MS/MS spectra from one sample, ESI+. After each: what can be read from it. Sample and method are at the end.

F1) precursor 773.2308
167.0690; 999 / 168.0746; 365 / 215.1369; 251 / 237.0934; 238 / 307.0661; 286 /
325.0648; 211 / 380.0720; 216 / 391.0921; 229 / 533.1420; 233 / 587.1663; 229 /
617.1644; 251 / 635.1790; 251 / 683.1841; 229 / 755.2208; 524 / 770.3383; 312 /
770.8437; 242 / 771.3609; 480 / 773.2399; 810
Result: Mass differences fit H2O to 755.2208. Formula: undetermined. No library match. Eluted at 3.3 min.

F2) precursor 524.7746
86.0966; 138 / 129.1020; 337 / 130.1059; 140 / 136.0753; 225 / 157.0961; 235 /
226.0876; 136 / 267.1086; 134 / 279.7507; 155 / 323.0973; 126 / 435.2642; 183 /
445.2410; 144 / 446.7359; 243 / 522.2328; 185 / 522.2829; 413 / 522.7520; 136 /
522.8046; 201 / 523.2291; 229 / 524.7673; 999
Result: Small ions: 86.0966 C5H12N+. Often a marker: 86.0966 (leucine or isoleucine immonium); isomers are possible. Formula: undetermined. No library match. Eluted at 2.9 min.

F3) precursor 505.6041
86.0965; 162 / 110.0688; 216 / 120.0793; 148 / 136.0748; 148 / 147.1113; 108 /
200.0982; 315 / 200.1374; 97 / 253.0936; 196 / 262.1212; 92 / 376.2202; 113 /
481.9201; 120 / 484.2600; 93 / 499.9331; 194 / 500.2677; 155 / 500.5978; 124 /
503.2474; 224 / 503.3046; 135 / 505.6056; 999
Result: Small ions: 86.0965 C5H12N+. Often a marker: 86.0965 (leucine or isoleucine immonium); isomers are possible. Formula: undetermined. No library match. Eluted at 3.0 min.

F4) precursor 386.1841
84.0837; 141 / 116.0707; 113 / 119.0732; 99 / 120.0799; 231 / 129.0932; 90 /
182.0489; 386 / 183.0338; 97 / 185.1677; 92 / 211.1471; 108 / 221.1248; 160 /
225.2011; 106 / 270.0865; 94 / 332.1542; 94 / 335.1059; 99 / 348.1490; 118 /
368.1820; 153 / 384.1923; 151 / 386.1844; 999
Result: Mass differences fit 3 H2O to 332.1542. Small ions: 116.0707 C5H10NO2+. Formula: undetermined. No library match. Eluted at 3.1 min.

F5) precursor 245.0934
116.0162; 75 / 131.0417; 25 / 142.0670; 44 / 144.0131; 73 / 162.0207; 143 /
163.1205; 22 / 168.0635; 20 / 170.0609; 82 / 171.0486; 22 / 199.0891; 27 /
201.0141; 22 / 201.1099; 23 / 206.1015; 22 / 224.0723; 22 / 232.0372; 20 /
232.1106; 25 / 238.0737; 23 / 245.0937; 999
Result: C10H17N2O3S+; most likely C10H16N2O3S as [M+H]+. No structure assigned. Likely class: Carboxylic acids and derivatives. A better scan would help confirm this. Eluted at 3.2 min.
Peak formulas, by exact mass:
- m/z 116.0162 C4H6NOS+
- m/z 142.0670 C7H12NS+
- m/z 162.0207 C5H8NO3S+
- m/z 163.1205 C10H15N2+
- m/z 168.0635 C8H10NO3+
- m/z 170.0609 C8H12NOS+
- m/z 199.0891 C9H15N2OS+
- m/z 245.0937 C10H17N2O3S+ (precursor)

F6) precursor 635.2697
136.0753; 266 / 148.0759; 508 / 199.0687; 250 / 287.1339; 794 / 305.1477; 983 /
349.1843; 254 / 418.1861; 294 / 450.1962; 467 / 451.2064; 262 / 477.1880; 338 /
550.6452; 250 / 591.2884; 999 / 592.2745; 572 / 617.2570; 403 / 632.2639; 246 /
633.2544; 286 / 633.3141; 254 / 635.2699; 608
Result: C33H39N4O9+; most likely C33H38N4O9 as [M+H]+. No structure assigned. A better scan would help confirm this. Eluted at 3.5 min.
Peak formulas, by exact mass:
- m/z 136.0753 C8H10NO+
- m/z 148.0759 C9H10NO+
- m/z 199.0687 C8H11N2O4+
- m/z 305.1477 C16H21N2O4+
- m/z 418.1861 C22H28NO7+
- m/z 450.1962 C25H28N3O5+
- m/z 617.2570 C33H37N4O8+
- m/z 635.2699 C33H39N4O9+ (precursor)

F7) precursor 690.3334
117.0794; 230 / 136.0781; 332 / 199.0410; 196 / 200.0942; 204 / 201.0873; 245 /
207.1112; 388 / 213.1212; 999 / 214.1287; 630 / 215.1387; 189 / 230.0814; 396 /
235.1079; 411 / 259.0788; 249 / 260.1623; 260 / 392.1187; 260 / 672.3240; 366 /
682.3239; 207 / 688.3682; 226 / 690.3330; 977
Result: Mass differences fit H2O to 672.3240. Formula candidates: C39H46F2N3O6+ (88% of fragment height); C38H48N3O9+ (82% of fragment height). If right, neutral C39H45F2N3O6, [M+H]+. Under C39H46F2N3O6+: assigned ions: 672.3240 C39H44F2N3O5+, 215.1387 C10H19N2O3+. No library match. Eluted at 2.9 min.

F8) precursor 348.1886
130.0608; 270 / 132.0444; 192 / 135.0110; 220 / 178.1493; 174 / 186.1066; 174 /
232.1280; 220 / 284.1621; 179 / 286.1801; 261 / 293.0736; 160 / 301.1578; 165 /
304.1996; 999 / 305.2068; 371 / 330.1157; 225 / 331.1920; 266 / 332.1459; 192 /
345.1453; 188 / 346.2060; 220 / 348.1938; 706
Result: Mass differences fit CO2 to 304.1996. Formula: undetermined. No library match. Eluted at 3.3 min.

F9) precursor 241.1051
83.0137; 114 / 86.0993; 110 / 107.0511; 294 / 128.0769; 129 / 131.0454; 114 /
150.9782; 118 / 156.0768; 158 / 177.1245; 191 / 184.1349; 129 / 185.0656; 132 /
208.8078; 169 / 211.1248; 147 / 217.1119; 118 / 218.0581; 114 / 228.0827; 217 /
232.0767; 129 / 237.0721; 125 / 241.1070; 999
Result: Tentative composition C12H17O5+. Another ion of the same compound would help confirm this. Some main peaks are unassigned, so the spectrum may be mixed. Eluted at 3.0 min.

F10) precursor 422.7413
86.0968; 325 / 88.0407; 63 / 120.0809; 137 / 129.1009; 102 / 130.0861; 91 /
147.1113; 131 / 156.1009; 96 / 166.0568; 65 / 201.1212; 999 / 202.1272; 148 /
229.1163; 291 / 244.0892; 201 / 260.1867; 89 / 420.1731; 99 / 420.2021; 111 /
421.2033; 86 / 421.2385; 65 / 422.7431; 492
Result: Small ions: 88.0407 C3H6NO2+, 86.0968 C5H12N+. Often a marker: 86.0968 (leucine or isoleucine immonium); isomers are possible. Formula: undetermined. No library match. Eluted at 3.0 min.

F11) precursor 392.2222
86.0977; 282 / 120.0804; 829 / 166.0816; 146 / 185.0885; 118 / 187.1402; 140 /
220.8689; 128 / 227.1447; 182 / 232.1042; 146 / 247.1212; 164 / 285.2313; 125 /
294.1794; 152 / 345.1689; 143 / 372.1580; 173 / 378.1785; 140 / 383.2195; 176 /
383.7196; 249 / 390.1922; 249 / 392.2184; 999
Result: Small ions: 86.0977 C5H12N+. Often a marker: 86.0977 (leucine or isoleucine immonium); isomers are possible. Formula: undetermined. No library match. Eluted at 3.0 min.

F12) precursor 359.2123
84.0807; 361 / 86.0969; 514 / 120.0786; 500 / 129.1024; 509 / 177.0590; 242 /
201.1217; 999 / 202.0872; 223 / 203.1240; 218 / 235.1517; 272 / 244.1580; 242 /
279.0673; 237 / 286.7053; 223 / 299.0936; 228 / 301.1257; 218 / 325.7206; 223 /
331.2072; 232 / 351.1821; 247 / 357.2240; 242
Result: Small ions: 86.0969 C5H12N+, 84.0807 C5H10N+. Often a marker: 86.0969 (leucine or isoleucine immonium), 84.0807 (lysine or pipecolate immonium); isomers are possible. Formula: undetermined. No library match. Eluted at 2.9 min.

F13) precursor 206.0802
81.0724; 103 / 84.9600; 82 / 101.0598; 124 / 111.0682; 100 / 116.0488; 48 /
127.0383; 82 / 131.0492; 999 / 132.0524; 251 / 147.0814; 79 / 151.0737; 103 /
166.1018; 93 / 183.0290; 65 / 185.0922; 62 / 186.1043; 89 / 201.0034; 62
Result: Tentative composition C11H12NO3+. Eluted at 3.2 min.
Peak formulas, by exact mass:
- m/z 101.0598 C5H9O2+
- m/z 116.0488 C8H6N+
- m/z 127.0383 C6H7O3+
- m/z 131.0492 C9H7O+
- m/z 147.0814 C10H11O+
- m/z 151.0737 C9H11O2+

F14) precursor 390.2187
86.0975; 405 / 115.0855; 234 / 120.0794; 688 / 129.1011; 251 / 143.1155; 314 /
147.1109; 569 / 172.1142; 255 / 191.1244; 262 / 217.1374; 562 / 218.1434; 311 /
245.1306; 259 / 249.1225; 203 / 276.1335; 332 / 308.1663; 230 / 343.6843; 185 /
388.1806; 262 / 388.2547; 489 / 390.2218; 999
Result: Small ions: 115.0855 C5H11N2O+, 86.0975 C5H12N+. Often a marker: 86.0975 (leucine or isoleucine immonium); isomers are possible. Formula: undetermined. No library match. Eluted at 3.1 min.

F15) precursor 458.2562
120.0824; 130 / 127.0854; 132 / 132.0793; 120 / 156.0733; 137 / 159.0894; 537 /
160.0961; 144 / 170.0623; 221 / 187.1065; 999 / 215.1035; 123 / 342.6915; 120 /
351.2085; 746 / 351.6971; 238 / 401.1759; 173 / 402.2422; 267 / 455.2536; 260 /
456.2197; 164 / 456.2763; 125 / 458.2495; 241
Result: Formula: undetermined. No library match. Eluted at 3.4 min.

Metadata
Organism: Mus musculus
Instrument: maXis
Antibiotics: none
Material: feces
Method: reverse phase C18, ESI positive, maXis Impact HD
Extract: ethanol-water (9:1)
Strain: C57Bl/6
Time: 6 months
Treatment: normal chow diet
Project: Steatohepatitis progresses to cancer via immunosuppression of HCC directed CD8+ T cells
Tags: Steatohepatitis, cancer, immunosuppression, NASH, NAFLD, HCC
